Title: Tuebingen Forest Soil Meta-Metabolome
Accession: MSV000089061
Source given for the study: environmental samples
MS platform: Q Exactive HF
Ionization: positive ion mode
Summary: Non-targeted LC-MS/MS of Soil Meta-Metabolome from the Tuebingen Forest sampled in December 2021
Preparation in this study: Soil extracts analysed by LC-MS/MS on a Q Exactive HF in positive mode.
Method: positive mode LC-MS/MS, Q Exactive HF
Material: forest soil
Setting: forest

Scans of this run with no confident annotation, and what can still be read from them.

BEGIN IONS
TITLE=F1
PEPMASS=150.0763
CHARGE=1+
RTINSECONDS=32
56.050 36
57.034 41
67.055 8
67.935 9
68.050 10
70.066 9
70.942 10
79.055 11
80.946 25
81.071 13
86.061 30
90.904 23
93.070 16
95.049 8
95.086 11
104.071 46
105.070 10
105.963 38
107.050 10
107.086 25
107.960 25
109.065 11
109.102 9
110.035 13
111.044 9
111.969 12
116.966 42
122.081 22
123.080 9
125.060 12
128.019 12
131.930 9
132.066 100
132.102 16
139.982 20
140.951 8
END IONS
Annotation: Ion C5H12NO4+, likely [M+H]+ of C5H11NO4; structure open. Some main peaks are unassigned, so the spectrum may be mixed.

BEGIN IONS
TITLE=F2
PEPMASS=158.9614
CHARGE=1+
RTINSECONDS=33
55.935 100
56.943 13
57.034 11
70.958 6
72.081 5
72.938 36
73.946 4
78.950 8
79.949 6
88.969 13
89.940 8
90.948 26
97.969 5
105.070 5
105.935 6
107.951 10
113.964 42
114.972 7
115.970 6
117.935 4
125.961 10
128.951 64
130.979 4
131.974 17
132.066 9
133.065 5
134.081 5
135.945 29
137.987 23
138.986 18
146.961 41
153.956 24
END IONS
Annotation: Reads as inorganic or metal-containing ion. Confidence 0.80.

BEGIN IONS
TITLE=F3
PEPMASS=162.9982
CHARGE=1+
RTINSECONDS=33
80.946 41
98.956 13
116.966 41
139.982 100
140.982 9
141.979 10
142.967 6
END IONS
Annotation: Reads as inorganic or metal-containing ion. Confidence 0.80.

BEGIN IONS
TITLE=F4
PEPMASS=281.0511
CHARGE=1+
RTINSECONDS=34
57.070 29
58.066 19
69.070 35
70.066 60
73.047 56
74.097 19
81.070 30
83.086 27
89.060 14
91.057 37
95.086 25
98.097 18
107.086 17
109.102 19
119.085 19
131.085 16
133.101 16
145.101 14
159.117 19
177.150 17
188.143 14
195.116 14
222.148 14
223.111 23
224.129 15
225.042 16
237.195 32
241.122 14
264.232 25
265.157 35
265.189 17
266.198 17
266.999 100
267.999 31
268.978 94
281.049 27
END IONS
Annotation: Reads as magnesium adduct ion (MgC8H16NO6Cl+). This scan alone may not settle the call. Confidence 0.94.

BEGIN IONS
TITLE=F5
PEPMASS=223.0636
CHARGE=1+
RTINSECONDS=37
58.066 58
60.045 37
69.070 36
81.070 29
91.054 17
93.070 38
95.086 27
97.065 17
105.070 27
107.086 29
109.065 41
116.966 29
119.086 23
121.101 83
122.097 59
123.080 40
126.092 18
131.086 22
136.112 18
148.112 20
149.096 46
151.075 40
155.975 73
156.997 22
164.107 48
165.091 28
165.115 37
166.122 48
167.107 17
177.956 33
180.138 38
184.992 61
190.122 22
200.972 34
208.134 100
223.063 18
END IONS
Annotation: By mass alone: 122.097 C8H12N+, 119.086 C9H11+, 109.065 C7H9O+, 107.086 C8H11+, 105.070 C8H9+, 97.065 C6H9O+, 95.086 C7H11+, 93.070 C7H9+, 91.054 C7H7+, 81.070 C6H9+, 69.070 C5H9+.

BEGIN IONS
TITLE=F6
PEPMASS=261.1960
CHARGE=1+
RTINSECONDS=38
69.071 3 C5H9+ loss of C11H16N2O
70.066 3 C4H8N+ loss of C12H17NO
74.097 10 C4H12N+ loss of C12H13NO
81.070 6 C6H9+ loss of C10H16N2O
84.960 6
90.045 3
93.071 5 C7H9+ loss of C9H16N2O
95.086 5 C7H11+ loss of C9H14N2O
97.064 3 C6H9O+ loss of C10H16N2
105.070 4 C8H9+ loss of C8H16N2O
105.107 3
107.085 5 C8H11+ loss of C8H14N2O
109.101 6 C8H13+ loss of C8H12N2O
111.080 3 C7H11O+ loss of C9H14N2
114.092 8 C6H12NO+ loss of C10H13N
119.086 5 C9H11+ loss of C7H14N2O
123.081 3 C8H11O+ loss of C8H14N2
133.101 4
136.062 20
145.101 5
146.096 4 C10H12N+ loss of C6H13NO
147.104 4 C10H13N+•
147.117 4
159.117 6
160.113 21 C11H14N+ loss of C5H11NO
161.116 3
162.128 5 C11H16N+ loss of C5H9NO
173.133 3
187.149 3 C14H19+ loss of C2H6N2O
199.148 4 C15H19+ loss of CH6N2O
202.124 4 C13H16NO+ loss of C3H9N
202.159 23 C14H20N+ loss of C2H5NO
203.163 3
204.137 4
224.272 4
261.196 100 C16H25N2O+ precursor
END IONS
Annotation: Best ion formula, uncertain: C16H25N2O+. Confidence 0.58.

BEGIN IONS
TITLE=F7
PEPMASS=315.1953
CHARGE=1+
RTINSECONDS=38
74.097 28
93.070 5 C7H9+
95.086 7 C7H11+
105.070 7 C8H9+
107.086 8 C8H11+
109.101 18 C8H13+
117.070 10 C9H9+ loss of C11H18O3
121.101 10
123.117 5
131.086 11
133.101 15
143.085 6 C11H11+ loss of C9H16O3
145.065 7 C10H9O+ loss of C10H18O2
145.101 7
147.080 18 C10H11O+ loss of C10H16O2
147.117 9
149.096 43 C10H13O+ loss of C10H14O2
159.117 26
161.133 6
163.112 5 C11H15O+ loss of C9H12O2
171.081 7 C12H11O+ loss of C8H16O2
173.132 13
187.112 100 C13H15O+ loss of C7H12O2
188.115 13
199.112 11 C14H15O+ loss of C6H12O2
199.147 6
211.148 6 C16H19+ loss of C4H8O3
213.127 11 C15H17O+ loss of C5H10O2
215.142 5 C15H19O+ loss of C5H8O2
227.142 9 C16H19O+ loss of C4H8O2
253.196 10 C19H25+ loss of CH2O3
255.210 6
269.189 12
271.205 15 C19H27O+ loss of CO2
299.201 9
315.195 41 C20H27O3+ precursor
END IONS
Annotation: Tentatively CC(C)c1ccc2c(c1)C(=O)CC1C(C)(C(=O)O)CCCC21C or a related isomer (C20H26O3, [M+H]+). Class: Prenol lipids. Confidence 0.53.
Possible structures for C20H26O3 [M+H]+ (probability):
CC(C)c1ccc2c(c1)C(=O)CC1C(C)(C(=O)O)CCCC21C 0.06
12-Oxograndiflorenic acid, C=C1CC23CCC4C(C)(C(=O)O)CCCC4(C)C2=CC(=O)C1C3 0.06
CC(C)c1ccc2c(c1)C(=O)CC1C(C)(OC=O)CCCC21C 0.06
not listed 0.82

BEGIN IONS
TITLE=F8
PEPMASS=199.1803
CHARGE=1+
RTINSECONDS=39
57.034 21 C3H5O+ loss of C8H18N2
57.071 5 C4H9+ loss of C7H14N2O
69.071 5 C5H9+ loss of C6H14N2O
72.045 10 C3H6NO+ loss of C8H17N
74.097 100 C4H12N+ loss of C7H11NO
81.071 4 C6H9+ loss of C5H14N2O
83.086 11 C6H11+ loss of C5H12N2O
84.960 26
93.070 4 C7H9+ loss of C4H14N2O
95.086 4 C7H11+ loss of C4H12N2O
98.061 4 C5H8NO+ loss of C6H15N
100.076 31 C5H10NO+ loss of C6H13N
102.092 4 C5H12NO+ loss of C6H11N
113.060 4
128.951 7
145.101 6
152.032 9
155.975 11
158.994 11
161.012 6
164.031 4
172.096 7
176.981 5
177.956 11
194.943 16
199.179 37 C11H23N2O+ precursor
END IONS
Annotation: Ion C11H23N2O+, likely [M+H]+ of C11H22N2O; structure open. Class: Organic carbonic acids and derivatives. Confidence 0.89.
Possible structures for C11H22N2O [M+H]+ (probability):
3-cyclohexyl-1,1-diethylurea, CCN(CC)C(=O)NC1CCCCC1 0.45
not listed 0.55

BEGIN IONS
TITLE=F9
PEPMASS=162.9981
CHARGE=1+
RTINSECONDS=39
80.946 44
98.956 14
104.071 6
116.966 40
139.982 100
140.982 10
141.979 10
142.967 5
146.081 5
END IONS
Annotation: Reads as inorganic or metal-containing ion. Confidence 0.80.

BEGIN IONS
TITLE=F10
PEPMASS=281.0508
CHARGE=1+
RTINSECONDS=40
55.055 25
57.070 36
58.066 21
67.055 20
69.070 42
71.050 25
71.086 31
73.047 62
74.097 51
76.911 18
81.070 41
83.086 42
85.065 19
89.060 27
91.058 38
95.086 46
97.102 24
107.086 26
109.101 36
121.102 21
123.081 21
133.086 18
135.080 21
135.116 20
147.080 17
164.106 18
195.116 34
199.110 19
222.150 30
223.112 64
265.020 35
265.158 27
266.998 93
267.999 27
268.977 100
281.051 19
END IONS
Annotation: Reads as magnesium adduct ion (MgC8H16NO6Cl+). Confidence 0.96.

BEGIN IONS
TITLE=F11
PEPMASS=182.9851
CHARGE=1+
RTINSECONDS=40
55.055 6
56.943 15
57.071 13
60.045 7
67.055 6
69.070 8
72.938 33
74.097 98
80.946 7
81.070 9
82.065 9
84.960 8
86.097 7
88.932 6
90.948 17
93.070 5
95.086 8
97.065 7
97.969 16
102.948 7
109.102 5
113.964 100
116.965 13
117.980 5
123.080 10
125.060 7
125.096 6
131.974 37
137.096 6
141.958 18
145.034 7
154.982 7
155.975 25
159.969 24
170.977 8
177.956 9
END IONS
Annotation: Reads as inorganic or metal-containing ion. Confidence 0.80.

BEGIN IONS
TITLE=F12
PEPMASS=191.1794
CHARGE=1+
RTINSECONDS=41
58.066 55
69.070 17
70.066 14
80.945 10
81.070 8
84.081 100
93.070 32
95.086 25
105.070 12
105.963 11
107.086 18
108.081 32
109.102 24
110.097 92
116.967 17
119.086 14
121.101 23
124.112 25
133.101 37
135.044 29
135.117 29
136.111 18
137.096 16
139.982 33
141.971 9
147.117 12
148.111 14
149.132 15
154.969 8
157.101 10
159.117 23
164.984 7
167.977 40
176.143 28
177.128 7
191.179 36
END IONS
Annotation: By mass alone: 119.086 C9H11+, 109.102 C8H13+, 107.086 C8H11+, 105.070 C8H9+, 95.086 C7H11+, 93.070 C7H9+, 81.070 C6H9+, 69.070 C5H9+.

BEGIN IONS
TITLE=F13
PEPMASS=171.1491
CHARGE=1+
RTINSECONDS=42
55.055 13 C4H7+ loss of C5H12N2O
56.050 7 C3H6N+ loss of C6H13NO
57.034 100 C3H5O+ loss of C6H14N2
57.070 7 C4H9+ loss of C5H10N2O
68.050 6 C4H6N+ loss of C5H13NO
69.034 5 C4H5O+ loss of C5H14N2
70.066 5 C4H8N+ loss of C5H11NO
71.050 5 C4H7O+ loss of C5H12N2
72.045 85 C3H6NO+ loss of C6H13N
72.081 8 C4H10N+ loss of C5H9NO
72.937 6
74.060 8 C3H8NO+ loss of C6H11N
81.070 5 C6H9+ loss of C3H10N2O
83.086 24 C6H11+ loss of C3H8N2O
86.060 9 C4H8NO+ loss of C5H11N
87.044 6
89.071 86 C3H9N2O+ loss of C6H10
89.940 9
90.904 21
90.948 6
98.060 6 C5H8NO+ loss of C4H11N
105.055 8
107.950 7
118.065 4
126.055 4
128.071 6
130.967 13
131.086 37
131.930 20
132.066 19
132.080 12
146.081 47
148.977 21
149.940 37
171.149 73 C9H19N2O+ precursor
END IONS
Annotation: Ion C9H19N2O+, likely [M+H]+ of C9H18N2O; structure open. Confidence 0.81.

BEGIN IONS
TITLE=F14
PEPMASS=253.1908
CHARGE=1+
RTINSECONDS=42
55.055 9 C4H7+ loss of C10H18N2O2
57.070 18 C4H9+ loss of C10H16N2O2
60.045 22 C2H6NO+ loss of C12H19NO
69.070 23 C5H9+ loss of C9H16N2O2
70.066 31 C4H8N+ loss of C10H17NO2
81.070 22 C6H9+ loss of C8H16N2O2
83.086 18 C6H11+ loss of C8H14N2O2
93.070 19 C7H9+ loss of C7H16N2O2
95.086 44 C7H11+ loss of C7H14N2O2
97.101 9 C7H13+ loss of C7H12N2O2
105.070 9 C8H9+ loss of C6H16N2O2
107.086 22 C8H11+ loss of C6H14N2O2
109.102 32 C8H13+ loss of C6H12N2O2
119.085 28 C9H11+ loss of C5H14N2O2
121.101 24
123.081 55 C8H11O+ loss of C6H14N2O
123.117 10
131.085 22
133.102 13
135.116 19
152.143 9 C10H18N+ loss of C4H7NO2
155.085 10
159.117 29
161.132 10
171.117 10
173.132 55
176.143 32 C12H18N+ loss of C2H7NO2
177.128 30 C12H17O+ loss of C2H8N2O
179.143 34 C12H19O+ loss of C2H6N2O
185.132 19
194.154 100 C12H20NO+ loss of C2H5NO
195.156 12
197.133 8
211.147 10
220.217 13
253.192 46 C14H25N2O2+ precursor
END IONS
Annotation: Best ion formula, uncertain: C14H25N2O2+. Another ion of the same compound would help confirm this. Confidence 0.81.

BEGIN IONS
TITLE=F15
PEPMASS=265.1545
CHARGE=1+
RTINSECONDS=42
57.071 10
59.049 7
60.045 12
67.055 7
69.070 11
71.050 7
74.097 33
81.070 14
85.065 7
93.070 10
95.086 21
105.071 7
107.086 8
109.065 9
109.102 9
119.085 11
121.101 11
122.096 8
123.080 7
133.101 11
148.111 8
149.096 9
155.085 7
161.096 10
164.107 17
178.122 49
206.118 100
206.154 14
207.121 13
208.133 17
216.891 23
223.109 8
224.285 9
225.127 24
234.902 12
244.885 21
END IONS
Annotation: By mass alone: 164.107 C10H14NO+, 155.085 C12H11+, 149.096 C10H13O+, 123.080 C8H11O+, 119.085 C9H11+, 109.102 C8H13+, 109.065 C7H9O+, 107.086 C8H11+, 95.086 C7H11+, 93.070 C7H9+, 85.065 C5H9O+, 81.070 C6H9+, 74.097 C4H12N+, 71.050 C4H7O+, 69.070 C5H9+, 67.055 C5H7+, 60.045 C2H6NO+, 59.049 C3H7O+. Tentative formulas, best first: C14H21N2O3+ 0.43.
